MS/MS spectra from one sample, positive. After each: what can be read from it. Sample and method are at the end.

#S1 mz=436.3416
strong (>30%): 149.023 [C8H5O3+]
medium (5-30%): 57.071 [C4H9+] 71.086 [C5H11+] 150.027 167.034 [C8H7O4+] 279.159 [C16H23O4+]
Identity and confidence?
C26H46NO4+; most likely C26H42O4 as [M+NH4]+. No structure assigned. Likely class: Benzene and substituted derivatives. Eluted at 699 s.
Possible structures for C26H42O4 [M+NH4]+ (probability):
  0.11 Dinonyl phthalate, CCCCCCCCCOC(=O)c1ccccc1C(=O)OCCCCCCCCC
  0.05 Octyl decyl phthalate, CCCCCCCCCCOC(=O)c1ccccc1C(=O)OCCCCCCCC
  0.04 1-O-heptyl 2-O-undecyl benzene-1,2-dicarboxylate, CCCCCCCCCCCOC(=O)c1ccccc1C(=O)OCCCCCCC
  0.03 bis(2-ethylheptyl) benzene-1,2-dicarboxylate, CCCCCC(CC)COC(=O)c1ccccc1C(=O)OCC(CC)CCCCC
  0.77 not listed

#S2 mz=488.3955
strong (>30%): 57.071 [C4H9+] 127.112 [C8H15O+] 327.253 [C19H35O4+]
medium (5-30%): 67.055 [C5H7+] 74.097 80.949 90.977 109.102 [C8H13+] 328.255
weak (<5%): 59.061 216.923 226.952
Best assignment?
Ion formula probably C27H54NO6+. Eluted at 703 s.

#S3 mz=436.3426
strong (>30%): 149.023 [C8H5O3+]
medium (5-30%): 57.071 [C4H9+] 71.086 [C5H11+] 150.027 167.034 [C8H7O4+]
weak (<5%): 88.113 279.159
What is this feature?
C26H46NO4+; most likely C26H42O4 as [M+NH4]+. No structure assigned. Likely class: Benzene and substituted derivatives. Eluted at 708 s.
Possible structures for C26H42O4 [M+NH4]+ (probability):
  0.11 Dinonyl phthalate, CCCCCCCCCOC(=O)c1ccccc1C(=O)OCCCCCCCCC
  0.05 Octyl decyl phthalate, CCCCCCCCCCOC(=O)c1ccccc1C(=O)OCCCCCCCC
  0.04 1-O-heptyl 2-O-undecyl benzene-1,2-dicarboxylate, CCCCCCCCCCCOC(=O)c1ccccc1C(=O)OCCCCCCC
  0.03 bis(2-ethylheptyl) benzene-1,2-dicarboxylate, CCCCCC(CC)COC(=O)c1ccccc1C(=O)OCC(CC)CCCCC
  0.77 not listed

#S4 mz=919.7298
strong (>30%): 919.735 [C57H100NaO7+ (precursor)]
medium (5-30%): 67.055 [C5H7+] 81.071 [C6H9+] 95.086 [C7H11+] 319.225 [C18H32NaO3+] 637.473 639.494
weak (<5%): 69.071 [C5H9+] 74.097 83.086 [C6H11+] 88.113 90.977 93.070 [C7H9+] 107.086 [C8H11+] 109.102 [C8H13+] 121.102 [C9H13+] 225.044 299.065 321.240 [C18H34NaO3+] 384.327 640.499 796.559
What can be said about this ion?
Ion formula probably C57H100NaO7+. Eluted at 713 s.

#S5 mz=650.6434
strong (>30%): 264.269 [C18H34N+]
medium (5-30%): 59.061 252.268 [C17H34N+] 265.272 282.277 632.634 [C42H82NO2+] 633.636
weak (<5%): 82.066 [C5H8N+] 90.977 273.920 424.514
What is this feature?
C42H84NO3+; most likely C42H83NO3 as [M+H]+. No structure assigned. A better scan would help confirm this. Eluted at 714 s.

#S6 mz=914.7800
strong (>30%): 67.055 [C5H7+] 69.071 [C5H9+] 79.055 [C6H7+] 81.071 [C6H9+] 83.086 [C6H11+] 93.070 [C7H9+] 95.086 [C7H11+] 109.101 [C8H13+] 121.102 [C9H13+] 601.520 [C39H69O4+] 615.499 [C39H67O5+] 616.504 617.514 [C39H69O5+]
medium (5-30%): 97.102 [C7H13+] 105.071 [C8H9+] 107.086 [C8H11+] 123.118 [C9H15+] 135.118 [C10H15+] 279.233 [C18H31O2+] 602.523 603.536 [C39H71O4+] 618.520
Which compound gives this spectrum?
Ion formula probably C57H104NO7+. Eluted at 714 s.

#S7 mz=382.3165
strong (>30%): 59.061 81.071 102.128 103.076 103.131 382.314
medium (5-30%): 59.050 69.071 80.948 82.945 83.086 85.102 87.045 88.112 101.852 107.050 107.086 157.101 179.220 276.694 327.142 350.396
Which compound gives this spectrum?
By mass alone: 157.101 C12H13+, 107.086 C8H11+, 102.128 C6H16N+, 88.112 C5H14N+, 87.045 C4H7O2+, 85.102 C6H13+, 83.086 C6H11+, 81.071 C6H9+, 69.071 C5H9+, 59.061 C2H7N2+, 59.050 C3H7O+. No formula scored well. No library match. Eluted at 718 s.

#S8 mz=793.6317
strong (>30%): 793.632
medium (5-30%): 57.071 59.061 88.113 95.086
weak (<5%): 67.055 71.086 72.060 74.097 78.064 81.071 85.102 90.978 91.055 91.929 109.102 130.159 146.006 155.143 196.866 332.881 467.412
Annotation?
Ion formula probably C49H86NaO6+. A better scan would help confirm this. Eluted at 723 s.

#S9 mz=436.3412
strong (>30%): 149.023 [C8H5O3+]
medium (5-30%): 57.071 [C4H9+] 71.086 [C5H11+] 167.034 [C8H7O4+]
weak (<5%): 88.112 150.027 279.159 [C16H23O4+]
What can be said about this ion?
C26H46NO4+; most likely C26H42O4 as [M+NH4]+. No structure assigned. Eluted at 727 s.
Possible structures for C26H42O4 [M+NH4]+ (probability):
  0.11 Dinonyl phthalate, CCCCCCCCCOC(=O)c1ccccc1C(=O)OCCCCCCCCC
  0.05 Octyl decyl phthalate, CCCCCCCCCCOC(=O)c1ccccc1C(=O)OCCCCCCCC
  0.04 1-O-heptyl 2-O-undecyl benzene-1,2-dicarboxylate, CCCCCCCCCCCOC(=O)c1ccccc1C(=O)OCCCCCCC
  0.03 bis(2-ethylheptyl) benzene-1,2-dicarboxylate, CCCCCC(CC)COC(=O)c1ccccc1C(=O)OCC(CC)CCCCC
  0.77 not listed

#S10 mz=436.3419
strong (>30%): 149.023 [C8H5O3+]
medium (5-30%): 57.071 [C4H9+] 71.086 [C5H11+] 150.027 167.034 [C8H7O4+]
weak (<5%): 88.113 279.159 [C16H23O4+]
Identity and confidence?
C26H46NO4+; most likely C26H42O4 as [M+NH4]+. No structure assigned. Likely class: Benzene and substituted derivatives. Eluted at 737 s.
Possible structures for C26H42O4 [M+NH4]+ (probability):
  0.11 Dinonyl phthalate, CCCCCCCCCOC(=O)c1ccccc1C(=O)OCCCCCCCCC
  0.05 Octyl decyl phthalate, CCCCCCCCCCOC(=O)c1ccccc1C(=O)OCCCCCCCC
  0.04 1-O-heptyl 2-O-undecyl benzene-1,2-dicarboxylate, CCCCCCCCCCCOC(=O)c1ccccc1C(=O)OCCCCCCC
  0.03 bis(2-ethylheptyl) benzene-1,2-dicarboxylate, CCCCCC(CC)COC(=O)c1ccccc1C(=O)OCC(CC)CCCCC
  0.77 not listed

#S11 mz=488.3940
strong (>30%): 57.071 [C4H9+] 127.112 [C8H15O+] 327.253 [C19H35O4+]
medium (5-30%): 67.055 [C5H7+] 74.097 109.102 [C8H13+] 328.256
weak (<5%): 59.061 90.977 216.923
What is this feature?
Ion formula probably C27H54NO6+. Eluted at 740 s.

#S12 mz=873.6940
strong (>30%): 873.693 [C55H94NaO6+ (precursor)]
medium (5-30%): 67.055 [C5H7+] 69.071 [C5H9+] 74.097 79.055 [C6H7+] 81.071 [C6H9+] 95.086 [C7H11+] 107.086 [C8H11+] 109.102 [C8H13+]
weak (<5%): 71.086 [C5H11+] 83.086 [C6H11+] 85.102 [C6H13+] 88.113 91.055 [C7H7+] 93.070 [C7H9+] 105.070 [C8H9+] 119.086 [C9H11+] 121.102 [C9H13+] 133.102 [C10H13+] 575.505 599.499 810.770
What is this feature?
The ion is C55H94NaO6+. Likely class: Glycerolipids. A better scan would help confirm this. Eluted at 745 s.

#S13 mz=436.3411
strong (>30%): 149.023 [C8H5O3+]
medium (5-30%): 57.071 [C4H9+] 71.086 [C5H11+] 150.027 167.034 [C8H7O4+]
weak (<5%): 279.159
Identity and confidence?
C26H46NO4+; most likely C26H42O4 as [M+NH4]+. No structure assigned. Eluted at 747 s.
Possible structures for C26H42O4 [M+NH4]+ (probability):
  0.11 Dinonyl phthalate, CCCCCCCCCOC(=O)c1ccccc1C(=O)OCCCCCCCCC
  0.05 Octyl decyl phthalate, CCCCCCCCCCOC(=O)c1ccccc1C(=O)OCCCCCCCC
  0.04 1-O-heptyl 2-O-undecyl benzene-1,2-dicarboxylate, CCCCCCCCCCCOC(=O)c1ccccc1C(=O)OCCCCCCC
  0.03 bis(2-ethylheptyl) benzene-1,2-dicarboxylate, CCCCCC(CC)COC(=O)c1ccccc1C(=O)OCC(CC)CCCCC
  0.77 not listed

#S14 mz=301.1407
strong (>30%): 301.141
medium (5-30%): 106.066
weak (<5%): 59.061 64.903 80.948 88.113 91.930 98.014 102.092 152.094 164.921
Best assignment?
Ion formula probably C16H22NaO4+. A better scan would help confirm this. Eluted at 748 s.

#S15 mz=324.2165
strong (>30%): 149.023 [C8H5O3+]
medium (5-30%): 205.086
weak (<5%): 150.027
What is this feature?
Tentatively 2-O-(3-methylbutyl) 1-O-pentyl benzene-1,2-dicarboxylate, CCCCCOC(=O)c1ccccc1C(=O)OCCC(C)C or a related isomer (C18H26O4, [M+NH4]+). Likely class: Benzene and substituted derivatives. Eluted at 750 s.

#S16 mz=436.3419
strong (>30%): 149.023 [C8H5O3+]
medium (5-30%): 57.071 [C4H9+] 71.086 [C5H11+] 167.034 [C8H7O4+]
weak (<5%): 88.113 150.027 279.159 [C16H23O4+]
Best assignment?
C26H46NO4+; most likely C26H42O4 as [M+NH4]+. No structure assigned. Eluted at 757 s.
Possible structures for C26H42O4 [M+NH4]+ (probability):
  0.11 Dinonyl phthalate, CCCCCCCCCOC(=O)c1ccccc1C(=O)OCCCCCCCCC
  0.05 Octyl decyl phthalate, CCCCCCCCCCOC(=O)c1ccccc1C(=O)OCCCCCCCC
  0.04 1-O-heptyl 2-O-undecyl benzene-1,2-dicarboxylate, CCCCCCCCCCCOC(=O)c1ccccc1C(=O)OCCCCCCC
  0.03 bis(2-ethylheptyl) benzene-1,2-dicarboxylate, CCCCCC(CC)COC(=O)c1ccccc1C(=O)OCC(CC)CCCCC
  0.77 not listed

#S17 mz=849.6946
strong (>30%): 59.061 849.694 [C53H94NaO6+ (precursor)]
medium (5-30%): 67.055 [C5H7+] 69.071 [C5H9+] 71.086 [C5H11+] 74.097 81.071 [C6H9+] 83.086 [C6H11+] 85.102 [C6H13+] 88.113 95.086 [C7H11+] 109.102 [C8H13+] 577.518
weak (<5%): 79.055 [C6H7+] 91.055 [C7H7+] 107.086 [C8H11+] 123.117 [C9H15+] 135.117 [C10H15+] 264.270 549.482 576.509 593.459 [C37H62NaO4+]
Best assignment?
The ion is C53H94NaO6+. Eluted at 759 s.

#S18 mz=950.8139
strong (>30%): 67.055 [C5H7+] 69.071 [C5H9+] 79.055 [C6H7+] 81.071 [C6H9+] 91.055 [C7H7+] 93.070 [C7H9+] 95.086 [C7H11+] 107.086 [C8H11+] 109.102 [C8H13+] 602.520 652.541
medium (5-30%): 83.086 [C6H11+] 105.070 [C8H9+] 121.102 [C9H13+] 133.102 [C10H13+] 135.117 [C10H15+] 600.504 601.515 650.525 651.530 653.538 [C42H71NO4+•] 932.769
What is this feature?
The ion is C61H108NO6+. A better scan would help confirm this. Eluted at 760 s.

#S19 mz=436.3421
strong (>30%): 149.023 [C8H5O3+]
medium (5-30%): 57.071 [C4H9+] 71.086 [C5H11+] 167.034 [C8H7O4+]
weak (<5%): 88.113 89.060 150.027
Identity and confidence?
C26H46NO4+; most likely C26H42O4 as [M+NH4]+. No structure assigned. Eluted at 767 s.
Possible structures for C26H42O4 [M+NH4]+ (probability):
  0.11 Dinonyl phthalate, CCCCCCCCCOC(=O)c1ccccc1C(=O)OCCCCCCCCC
  0.05 Octyl decyl phthalate, CCCCCCCCCCOC(=O)c1ccccc1C(=O)OCCCCCCCC
  0.04 1-O-heptyl 2-O-undecyl benzene-1,2-dicarboxylate, CCCCCCCCCCCOC(=O)c1ccccc1C(=O)OCCCCCCC
  0.03 bis(2-ethylheptyl) benzene-1,2-dicarboxylate, CCCCCC(CC)COC(=O)c1ccccc1C(=O)OCC(CC)CCCCC
  0.77 not listed

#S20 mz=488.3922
strong (>30%): 57.071 [C4H9+] 127.112 [C8H15O+] 327.253 [C19H35O4+]
medium (5-30%): 109.102 [C8H13+] 328.256
weak (<5%): 59.061 67.055 [C5H7+] 74.097 90.977
What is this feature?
Ion formula probably C27H54NO6+. Eluted at 770 s.

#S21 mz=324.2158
strong (>30%): 149.023 [C8H5O3+]
medium (5-30%): 205.086
weak (<5%): 150.027
Annotation?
Tentatively 2-O-(3-methylbutyl) 1-O-pentyl benzene-1,2-dicarboxylate, CCCCCOC(=O)c1ccccc1C(=O)OCCC(C)C or a related isomer (C18H26O4, [M+NH4]+). Likely class: Benzene and substituted derivatives. Eluted at 770 s.

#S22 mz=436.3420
strong (>30%): 149.023 [C8H5O3+]
medium (5-30%): 57.071 [C4H9+] 71.086 [C5H11+] 150.027 167.034 [C8H7O4+]
weak (<5%): 88.113 279.159 [C16H23O4+]
Identity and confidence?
C26H46NO4+; most likely C26H42O4 as [M+NH4]+. No structure assigned. Eluted at 776 s.
Possible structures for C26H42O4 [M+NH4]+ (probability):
  0.11 Dinonyl phthalate, CCCCCCCCCOC(=O)c1ccccc1C(=O)OCCCCCCCCC
  0.05 Octyl decyl phthalate, CCCCCCCCCCOC(=O)c1ccccc1C(=O)OCCCCCCCC
  0.04 1-O-heptyl 2-O-undecyl benzene-1,2-dicarboxylate, CCCCCCCCCCCOC(=O)c1ccccc1C(=O)OCCCCCCC
  0.03 bis(2-ethylheptyl) benzene-1,2-dicarboxylate, CCCCCC(CC)COC(=O)c1ccccc1C(=O)OCC(CC)CCCCC
  0.77 not listed

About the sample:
Species: Homo sapiens
Sample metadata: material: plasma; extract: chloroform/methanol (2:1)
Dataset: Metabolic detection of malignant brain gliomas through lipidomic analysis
Keywords: Malignant brain gliomas, Lipidomics
